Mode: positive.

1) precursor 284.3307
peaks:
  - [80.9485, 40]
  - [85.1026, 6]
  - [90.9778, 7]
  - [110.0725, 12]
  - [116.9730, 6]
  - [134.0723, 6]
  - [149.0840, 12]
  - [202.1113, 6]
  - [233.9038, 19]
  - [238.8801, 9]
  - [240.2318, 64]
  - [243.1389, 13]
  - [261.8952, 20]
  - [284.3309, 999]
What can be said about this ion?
Best ion formula, uncertain: C19H42N+. This spectrum alone may not be enough to confirm it. Observed at 433 s.

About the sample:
Organism or sample type: Homo sapiens
MS platform: Q Exactive
Preparation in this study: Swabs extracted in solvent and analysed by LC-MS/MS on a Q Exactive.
Material: skin swab
Area: left
Data set: MS Group 3 through 3
Keywords: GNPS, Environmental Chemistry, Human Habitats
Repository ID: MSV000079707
